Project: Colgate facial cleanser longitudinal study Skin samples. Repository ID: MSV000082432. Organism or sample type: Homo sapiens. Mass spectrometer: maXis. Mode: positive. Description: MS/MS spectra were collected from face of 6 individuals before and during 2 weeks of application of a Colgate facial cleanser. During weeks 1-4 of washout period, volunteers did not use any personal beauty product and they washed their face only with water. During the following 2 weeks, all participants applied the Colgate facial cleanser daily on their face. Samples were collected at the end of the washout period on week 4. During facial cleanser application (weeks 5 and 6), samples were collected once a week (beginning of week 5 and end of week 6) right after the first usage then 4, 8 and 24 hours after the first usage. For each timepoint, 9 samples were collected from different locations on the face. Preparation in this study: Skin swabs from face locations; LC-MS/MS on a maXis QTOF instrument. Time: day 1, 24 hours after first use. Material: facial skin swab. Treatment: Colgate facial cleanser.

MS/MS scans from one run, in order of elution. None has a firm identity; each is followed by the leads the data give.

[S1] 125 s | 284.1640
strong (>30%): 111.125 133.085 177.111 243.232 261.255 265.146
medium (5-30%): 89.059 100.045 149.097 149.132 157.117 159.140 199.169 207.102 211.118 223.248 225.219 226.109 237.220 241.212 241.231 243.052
Ion formula probably C18H22NO2+.

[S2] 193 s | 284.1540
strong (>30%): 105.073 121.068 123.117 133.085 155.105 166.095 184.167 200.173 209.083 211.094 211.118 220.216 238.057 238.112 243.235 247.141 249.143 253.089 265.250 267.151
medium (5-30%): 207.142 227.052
Neutral losses: C2H6O to 238.112. Small ions: 123.117 C9H15+. No confident formula. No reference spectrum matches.

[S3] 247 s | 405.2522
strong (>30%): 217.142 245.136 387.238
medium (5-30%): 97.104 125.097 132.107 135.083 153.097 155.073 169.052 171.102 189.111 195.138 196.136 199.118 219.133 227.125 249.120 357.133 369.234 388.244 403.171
Small ions: 125.097 C8H13O+. No confident formula. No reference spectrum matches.

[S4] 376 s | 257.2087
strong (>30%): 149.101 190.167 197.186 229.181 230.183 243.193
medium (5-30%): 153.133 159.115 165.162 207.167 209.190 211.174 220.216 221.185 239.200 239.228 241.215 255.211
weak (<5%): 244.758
Ion formula probably C15H29O3+. This scan alone may not settle the call. Much of the strong signal is not assigned to this ion.

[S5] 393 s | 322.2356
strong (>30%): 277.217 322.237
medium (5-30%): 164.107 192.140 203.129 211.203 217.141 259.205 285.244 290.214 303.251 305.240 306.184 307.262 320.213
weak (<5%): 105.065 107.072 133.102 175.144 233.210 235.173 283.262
Ion formula probably C17H33NNaO3+. Another ion of the same compound would help confirm this.

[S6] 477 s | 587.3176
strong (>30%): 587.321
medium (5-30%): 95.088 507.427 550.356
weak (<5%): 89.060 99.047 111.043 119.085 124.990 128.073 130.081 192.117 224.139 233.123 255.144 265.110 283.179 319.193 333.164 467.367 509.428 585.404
Small ions: 119.085 C9H11+, 89.060 C4H9O2+. Possible markers: 89.060 (polyethylene glycol unit). No confident formula. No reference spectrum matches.

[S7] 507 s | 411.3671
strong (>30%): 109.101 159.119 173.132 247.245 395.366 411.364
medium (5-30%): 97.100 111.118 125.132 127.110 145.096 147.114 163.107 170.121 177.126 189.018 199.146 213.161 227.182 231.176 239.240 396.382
Small ions: 173.132 C13H17+, 163.107 C6H15N2O3+, 145.096 C6H13N2O2+, 125.132 C9H17+, 111.118 C8H15+, 109.101 C8H13+, 97.100 C7H13+. No confident formula. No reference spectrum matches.

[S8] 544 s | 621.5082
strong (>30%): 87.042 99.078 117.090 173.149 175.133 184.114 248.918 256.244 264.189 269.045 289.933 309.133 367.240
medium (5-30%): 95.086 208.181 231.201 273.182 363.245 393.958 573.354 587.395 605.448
Ion formula probably C38H69O6+. Much of the strong signal is not assigned to this ion.
